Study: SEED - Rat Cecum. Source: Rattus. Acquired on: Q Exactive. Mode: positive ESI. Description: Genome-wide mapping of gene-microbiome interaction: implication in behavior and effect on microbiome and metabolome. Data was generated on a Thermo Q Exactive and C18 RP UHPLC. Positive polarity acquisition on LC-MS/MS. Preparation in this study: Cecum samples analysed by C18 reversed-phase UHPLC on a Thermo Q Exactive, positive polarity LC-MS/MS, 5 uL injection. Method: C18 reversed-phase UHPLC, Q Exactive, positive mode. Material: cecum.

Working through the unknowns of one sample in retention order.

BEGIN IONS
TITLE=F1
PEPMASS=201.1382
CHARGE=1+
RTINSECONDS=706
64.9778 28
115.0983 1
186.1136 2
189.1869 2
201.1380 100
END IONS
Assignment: Ion formula probably C13H17N2+. This scan alone may not settle the call.

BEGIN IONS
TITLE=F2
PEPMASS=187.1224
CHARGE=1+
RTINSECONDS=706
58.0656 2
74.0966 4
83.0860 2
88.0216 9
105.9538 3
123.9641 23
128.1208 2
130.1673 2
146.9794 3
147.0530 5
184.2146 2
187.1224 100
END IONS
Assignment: Low-mass fragments fit 83.0860 C6H11+, 58.0656 C3H8N+. No confident formula. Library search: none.

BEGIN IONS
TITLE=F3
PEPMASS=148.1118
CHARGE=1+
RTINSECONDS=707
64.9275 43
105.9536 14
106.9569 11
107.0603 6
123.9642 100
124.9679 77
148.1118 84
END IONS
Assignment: Ion formula C10H14N+; adduct and structure open. May be an in-source fragment. Some main peaks are unassigned, so the spectrum may be mixed.

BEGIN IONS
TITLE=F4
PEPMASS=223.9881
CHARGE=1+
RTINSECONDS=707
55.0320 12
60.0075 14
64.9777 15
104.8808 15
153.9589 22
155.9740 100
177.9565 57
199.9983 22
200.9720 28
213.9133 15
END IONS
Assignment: Reads as inorganic or metal-containing ion. (p = 0.65)

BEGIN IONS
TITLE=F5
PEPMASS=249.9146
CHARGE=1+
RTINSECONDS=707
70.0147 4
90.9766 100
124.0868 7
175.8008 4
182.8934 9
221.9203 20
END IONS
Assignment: Reads as inorganic or metal-containing ion. (p = 0.80)

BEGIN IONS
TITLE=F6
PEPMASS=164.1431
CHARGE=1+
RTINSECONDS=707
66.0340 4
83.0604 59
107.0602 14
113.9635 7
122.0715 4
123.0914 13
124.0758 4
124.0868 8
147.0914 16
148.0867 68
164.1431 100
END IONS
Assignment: Ion formula probably C11H18N+.

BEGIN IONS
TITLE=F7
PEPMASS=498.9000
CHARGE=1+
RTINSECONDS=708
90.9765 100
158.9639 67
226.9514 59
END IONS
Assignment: Probably not a sample metabolite as such: salt cluster ion, C7H3O10F6Na6+. (p = 0.96)

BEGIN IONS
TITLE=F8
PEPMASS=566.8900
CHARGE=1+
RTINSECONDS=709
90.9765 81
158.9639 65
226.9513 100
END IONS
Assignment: Reads as inorganic or metal-containing ion. (p = 0.80)

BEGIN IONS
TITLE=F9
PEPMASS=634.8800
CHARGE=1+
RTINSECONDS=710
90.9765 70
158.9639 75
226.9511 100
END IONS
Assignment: Reads as inorganic or metal-containing ion. (p = 0.80)

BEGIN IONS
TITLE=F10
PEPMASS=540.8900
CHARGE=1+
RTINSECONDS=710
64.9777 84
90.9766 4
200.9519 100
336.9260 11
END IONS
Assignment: Reads as inorganic or metal-containing ion. (p = 0.80)

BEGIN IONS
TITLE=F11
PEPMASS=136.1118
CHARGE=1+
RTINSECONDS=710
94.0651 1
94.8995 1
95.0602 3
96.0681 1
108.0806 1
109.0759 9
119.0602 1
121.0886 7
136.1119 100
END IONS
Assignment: Ion formula C9H14N+; adduct and structure open.

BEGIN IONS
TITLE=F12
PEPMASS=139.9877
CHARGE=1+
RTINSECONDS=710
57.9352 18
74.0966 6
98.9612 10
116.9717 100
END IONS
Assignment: Reads as inorganic or metal-containing ion. (p = 0.80)

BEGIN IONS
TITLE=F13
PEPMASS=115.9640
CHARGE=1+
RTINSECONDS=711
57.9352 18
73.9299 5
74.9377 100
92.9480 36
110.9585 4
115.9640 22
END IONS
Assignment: Reads as inorganic or metal-containing ion. (p = 0.80)

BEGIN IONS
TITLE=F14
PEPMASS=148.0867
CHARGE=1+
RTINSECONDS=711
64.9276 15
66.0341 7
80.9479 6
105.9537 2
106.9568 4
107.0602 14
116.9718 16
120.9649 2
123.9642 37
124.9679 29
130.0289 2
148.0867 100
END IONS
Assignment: Ion formula probably C8H10N3+. May be an in-source fragment.

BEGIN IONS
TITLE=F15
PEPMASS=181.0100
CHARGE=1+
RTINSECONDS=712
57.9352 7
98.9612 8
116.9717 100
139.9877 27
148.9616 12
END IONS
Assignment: Reads as inorganic or metal-containing ion. (p = 0.80)

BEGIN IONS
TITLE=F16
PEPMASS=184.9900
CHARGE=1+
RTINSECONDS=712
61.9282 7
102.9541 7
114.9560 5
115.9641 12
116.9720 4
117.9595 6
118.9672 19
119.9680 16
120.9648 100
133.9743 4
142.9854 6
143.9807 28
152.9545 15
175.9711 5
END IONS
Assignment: Reads as inorganic or metal-containing ion. (p = 0.80)

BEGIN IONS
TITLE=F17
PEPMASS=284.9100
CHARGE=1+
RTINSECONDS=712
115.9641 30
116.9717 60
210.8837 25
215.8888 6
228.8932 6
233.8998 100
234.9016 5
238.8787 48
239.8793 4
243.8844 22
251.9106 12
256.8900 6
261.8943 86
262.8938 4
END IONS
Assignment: Reads as inorganic or metal-containing ion. (p = 0.80)

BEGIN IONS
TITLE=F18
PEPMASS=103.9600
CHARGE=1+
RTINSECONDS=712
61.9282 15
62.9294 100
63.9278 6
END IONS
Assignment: Reads as inorganic or metal-containing ion. (p = 0.80)

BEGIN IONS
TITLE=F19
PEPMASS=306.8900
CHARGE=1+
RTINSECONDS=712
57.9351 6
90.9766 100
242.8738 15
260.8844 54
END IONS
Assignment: Reads as inorganic or metal-containing ion. (p = 0.80)
